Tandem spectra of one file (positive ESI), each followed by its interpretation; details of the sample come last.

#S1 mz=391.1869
strong (>30%): 149.024 [C8H5O3+] 229.134 [C14H17N2O+]
medium (5-30%): 57.071 [C4H9+] 71.086 [C5H11+] 153.103 [C8H13N2O+] 167.034 [C8H7O4+] 219.102 [C13H15O3+] 391.187 [C20H27N2O6+ precursor]
weak (<5%): 81.034 85.029 [C4H5O2+] 107.050 127.039 135.092 137.060 [C8H9O2+] 150.027 167.070 183.066 189.091 220.106 225.077 230.137
Assignment: Tentative composition C20H27N2O6+. The call may need more than this one scan. Estimated probability 0.69. Eluted at 522 s.

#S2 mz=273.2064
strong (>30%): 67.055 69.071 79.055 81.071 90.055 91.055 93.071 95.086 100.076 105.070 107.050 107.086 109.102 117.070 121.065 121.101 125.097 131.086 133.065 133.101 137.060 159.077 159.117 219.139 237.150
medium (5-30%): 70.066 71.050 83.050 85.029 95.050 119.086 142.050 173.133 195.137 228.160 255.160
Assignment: Small ions: 125.097 C8H13O+, 109.102 C8H13+, 95.086 C7H11+, 85.029 C4H5O2+, 83.050 C5H7O+, 81.071 C6H9+, 71.050 C4H7O+, 70.066 C4H8N+, 69.071 C5H9+. Possible markers: 70.066 (proline immonium). Eluted at 523 s.

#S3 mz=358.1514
strong (>30%): 107.050 [C7H7O+] 136.062 [C5H6N5+] 242.104 [C12H12N5O+] 358.156 [C17H20N5O4+ precursor]
medium (5-30%): 70.066 [C4H8N+] 86.097 [C5H12N+] 91.055 [C7H7+] 116.071 [C5H10NO2+] 137.059 [C6H7N3O+•] 148.063 [C6H6N5+] 161.060 [C10H9O2+] 243.106
weak (<5%): 69.071 84.082 93.071 105.070 149.060 162.068 175.075 179.071 228.134
Assignment: Tentatively OCC1OC(n2cnc3c(NCc4ccc(O)cc4)ncnc32)CC1O or a related isomer (C17H19N5O4, [M+H]+). Class: Purine nucleosides. Estimated probability 0.51. Eluted at 503 s.

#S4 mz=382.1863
strong (>30%): 70.066 [C4H8N+] 382.187 [C19H28NO7+ precursor]
medium (5-30%): 128.071 [C6H10NO2+] 130.087 [C6H12NO2+] 274.129 [C12H20NO6+]
weak (<5%): 71.069 85.029 97.029 109.029 110.061 127.039 256.118
Assignment: Ion C19H28NO7+, likely [M+H]+ of C19H27NO7; structure open. Estimated probability 0.87. Eluted at 505 s.
Possible structures for C19H27NO7 [M+H]+ (probability): O=C(CC1CCCN1)OCC1OC(OCc2ccccc2)C(O)C(O)C1O (in silico), p=0.14 | other, p=0.86

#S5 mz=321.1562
strong (>30%): 122.061 [C7H8NO+] 136.076 [C8H10NO+] 150.055 [C8H8NO2+] 321.156 [C15H21N4O4+ precursor]
medium (5-30%): 70.066 [C4H8N+] 86.061 [C4H8NO+] 107.050 [C7H7O+] 108.045 [C6H6NO+] 120.081 [C8H10N+] 123.064 128.082 [C5H10N3O+] 137.080 164.071 [C9H10NO2+] 168.065 [C8H10NO3+] 174.087 [C6H12N3O3+] 182.081 [C9H12NO3+] 187.122 215.082 [C12H11N2O2+] 215.118 [C13H15N2O+] 216.085 243.113 [C14H15N2O2+] 261.124 [C14H17N2O3+] 263.049 304.120 305.060
weak (<5%): 91.055 121.066 132.081 137.060 151.058 156.078 178.086 216.103 276.132 286.109 287.139
Assignment: Ion C15H21N4O4+, likely [M+H]+ of C15H20N4O4; structure open. Estimated probability 0.84. Eluted at 496 s.

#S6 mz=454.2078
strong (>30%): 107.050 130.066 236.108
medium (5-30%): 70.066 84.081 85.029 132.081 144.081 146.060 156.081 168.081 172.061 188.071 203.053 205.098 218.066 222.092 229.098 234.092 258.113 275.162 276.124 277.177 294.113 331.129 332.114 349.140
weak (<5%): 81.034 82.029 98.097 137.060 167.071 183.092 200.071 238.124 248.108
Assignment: Small ions: 144.081 C10H10N+, 132.081 C9H10N+, 130.066 C9H8N+, 107.050 C7H7O+, 85.029 C4H5O2+, 84.081 C5H10N+, 70.066 C4H8N+. Possible markers: 130.066 (indole methylene). Eluted at 498 s.

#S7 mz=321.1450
strong (>30%): 70.066 [C4H8N+] 86.061 [C4H8NO+] 128.082 156.078 174.088 187.124 [C12H15N2+] 215.118 [C13H15N2O+] 261.124 [C14H17N2O3+]
medium (5-30%): 71.050 [C4H7O+] 91.055 [C7H7+] 107.050 [C7H7O+] 108.053 110.072 111.056 [C5H7N2O+] 114.056 [C5H8NO2+] 120.081 [C8H10N+] 122.061 [C7H8NO+] 124.076 [C7H10NO+] 136.076 [C8H10NO+] 137.060 [C8H9O2+] 150.056 [C8H8NO2+] 160.113 [C11H14N+] 164.071 [C9H10NO2+] 182.082 [C9H12NO3+] 188.093 [C8H14NO4+] 216.102 [C13H14NO2+] 216.123 230.176 262.107 262.128 303.146
weak (<5%): 60.045 [C2H6NO+] 87.045 [C4H7O2+] 116.071 [C5H10NO2+] 152.071 [C8H10NO2+] 168.066 [C8H10NO3+]
Assignment: Tentative composition C16H21N2O5+. Estimated probability 0.83. Eluted at 493 s.

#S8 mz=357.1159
strong (>30%): 357.116 [C14H22NaO9+ precursor]
medium (5-30%): 137.060 [C8H9O2+] 289.054 [C9H14NaO9+] 313.127 [C13H22NaO7+]
weak (<5%): 107.050 [C7H7O+] 157.077 158.061 175.088 176.038 203.082 221.092 245.063 [C8H14NaO7+] 271.116 [C11H20NaO6+] 287.038 [C9H12NaO9+] 314.129
Assignment: Ion C14H22NaO9+, likely [M+Na]+ of C14H22O9; structure open. This ion alone may not settle the call. Estimated probability 0.90. Eluted at 496 s.

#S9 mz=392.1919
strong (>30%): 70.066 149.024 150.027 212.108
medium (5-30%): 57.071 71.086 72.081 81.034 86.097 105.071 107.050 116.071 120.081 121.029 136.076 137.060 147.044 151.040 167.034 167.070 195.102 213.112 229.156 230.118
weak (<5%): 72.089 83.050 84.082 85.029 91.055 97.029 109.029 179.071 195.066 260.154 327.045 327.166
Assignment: Small ions: 136.076 C8H10NO+, 120.081 C8H10N+, 116.071 C5H10NO2+, 107.050 C7H7O+, 105.071 C8H9+, 86.097 C5H12N+, 81.034 C5H5O+, 72.081 C4H10N+, 71.086 C5H11+, 70.066 C4H8N+. Possible markers: 136.076 (tyrosine immonium), 86.097 (leucine or isoleucine immonium), 70.066 (proline immonium). Eluted at 505 s.

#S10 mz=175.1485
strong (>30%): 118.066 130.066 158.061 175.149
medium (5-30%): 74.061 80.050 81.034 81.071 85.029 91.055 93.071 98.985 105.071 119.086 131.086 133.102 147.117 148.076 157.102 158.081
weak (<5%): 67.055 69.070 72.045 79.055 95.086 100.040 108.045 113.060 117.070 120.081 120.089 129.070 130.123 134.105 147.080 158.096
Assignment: Tentative composition C13H19+. The call may need more than this one scan. Some main peaks are unassigned, so the spectrum may be mixed. Eluted at 529 s.

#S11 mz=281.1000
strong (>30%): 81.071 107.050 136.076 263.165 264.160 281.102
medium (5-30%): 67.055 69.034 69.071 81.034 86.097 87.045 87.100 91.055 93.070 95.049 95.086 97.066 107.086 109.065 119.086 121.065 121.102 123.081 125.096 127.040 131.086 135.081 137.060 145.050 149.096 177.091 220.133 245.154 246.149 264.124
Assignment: Small ions: 145.050 C6H9O4+, 136.076 C8H10NO+, 135.081 C9H11O+, 131.086 C10H11+, 127.040 C6H7O3+, 125.096 C8H13O+, 123.081 C8H11O+, 121.102 C9H13+, 121.065 C8H9O+, 119.086 C9H11+, 109.065 C7H9O+, 107.086 C8H11+, 107.050 C7H7O+, 97.066 C6H9O+, 95.086 C7H11+, 95.049 C6H7O+, 93.070 C7H9+, 91.055 C7H7+, 87.045 C4H7O2+, 86.097 C5H12N+, 81.071 C6H9+, 81.034 C5H5O+, 69.071 C5H9+, 67.055 C5H7+. Possible markers: 136.076 (tyrosine immonium), 91.055 (benzyl or tropylium), 86.097 (leucine or isoleucine immonium). Eluted at 496 s.

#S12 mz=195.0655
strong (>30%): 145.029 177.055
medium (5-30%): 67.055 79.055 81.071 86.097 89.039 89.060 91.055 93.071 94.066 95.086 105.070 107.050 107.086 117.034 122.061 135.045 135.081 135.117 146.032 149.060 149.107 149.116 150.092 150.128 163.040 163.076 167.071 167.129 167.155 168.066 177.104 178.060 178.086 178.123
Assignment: Losses from the precursor: H2O to 177.055, CO to 167.071, CH2O2 to 149.060. Small ions: 167.071 C9H11O3+, 135.081 C9H11O+, 122.061 C7H8NO+, 107.086 C8H11+, 107.050 C7H7O+, 105.070 C8H9+, 95.086 C7H11+, 93.071 C7H9+, 91.055 C7H7+, 89.060 C4H9O2+, 89.039 C7H5+, 81.071 C6H9+, 79.055 C6H7+. Possible markers: 89.060 (polyethylene glycol unit). Eluted at 497 s.

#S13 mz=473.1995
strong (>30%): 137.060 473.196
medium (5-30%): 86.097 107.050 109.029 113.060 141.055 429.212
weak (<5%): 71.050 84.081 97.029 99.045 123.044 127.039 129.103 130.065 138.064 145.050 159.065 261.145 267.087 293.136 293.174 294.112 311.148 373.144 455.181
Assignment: Small ions: 141.055 C7H9O3+, 113.060 C6H9O2+, 109.029 C6H5O2+, 107.050 C7H7O+, 86.097 C5H12N+. Eluted at 499 s.

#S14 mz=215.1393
strong (>30%): 74.097 [C4H12N+] 80.050 [C5H6N+] 81.034 [C5H5O+] 95.086 [C7H11+] 98.985 137.071 [C7H9N2O+] 179.082 197.092 197.129 [C10H17N2O2+] 215.141 [C10H19N2O3+ precursor]
medium (5-30%): 67.055 [C5H7+] 71.050 [C4H7O+] 72.081 [C4H10N+] 81.070 [C6H9+] 93.070 [C7H9+] 105.070 [C8H9+] 108.069 [C6H8N2+•] 109.077 [C6H9N2+] 110.061 [C6H8NO+] 125.071 [C6H9N2O+] 133.077 [C8H9N2+] 135.055 [C7H7N2O+] 138.055 [C7H8NO2+] 138.075 152.071 [C8H10NO2+] 160.076 169.076 170.081 179.118 [C10H15N2O+] 186.079 187.088 188.071 198.076 198.113 [C10H16NO3+] 198.132 198.149
Assignment: Ion C10H19N2O3+, likely [M+H]+ of C10H18N2O3; structure open. Estimated probability 0.78. Eluted at 524 s.
Possible structures for C10H18N2O3 [M+H]+ (probability): Dethiobiotin, CC1NC(=O)NC1CCCCCC(=O)O, p=0.17 | other, p=0.83

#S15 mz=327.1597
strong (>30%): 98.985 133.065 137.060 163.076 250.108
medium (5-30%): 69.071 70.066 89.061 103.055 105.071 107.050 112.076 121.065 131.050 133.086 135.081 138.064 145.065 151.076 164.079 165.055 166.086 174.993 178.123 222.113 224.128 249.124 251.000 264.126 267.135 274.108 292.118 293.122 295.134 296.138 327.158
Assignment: Losses from the precursor: CH4O to 295.134. Small ions: 145.065 C10H9O+, 135.081 C9H11O+, 121.065 C8H9O+, 112.076 C6H10NO+, 107.050 C7H7O+, 105.071 C8H9+, 103.055 C8H7+, 89.061 C4H9O2+, 70.066 C4H8N+, 69.071 C5H9+. Possible markers: 70.066 (proline immonium). Eluted at 532 s.

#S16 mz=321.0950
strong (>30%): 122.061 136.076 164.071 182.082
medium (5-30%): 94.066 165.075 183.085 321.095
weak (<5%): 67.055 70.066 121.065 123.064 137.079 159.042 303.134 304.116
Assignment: Composition C14H18NaO7+; not identified further. This ion alone may not settle the call. Some main peaks are unassigned, so the spectrum may be mixed. Eluted at 530 s.

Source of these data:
Sample origin: Cyrtopodium glutiniferum
Acquired on: Q Exactive Plus
Preparation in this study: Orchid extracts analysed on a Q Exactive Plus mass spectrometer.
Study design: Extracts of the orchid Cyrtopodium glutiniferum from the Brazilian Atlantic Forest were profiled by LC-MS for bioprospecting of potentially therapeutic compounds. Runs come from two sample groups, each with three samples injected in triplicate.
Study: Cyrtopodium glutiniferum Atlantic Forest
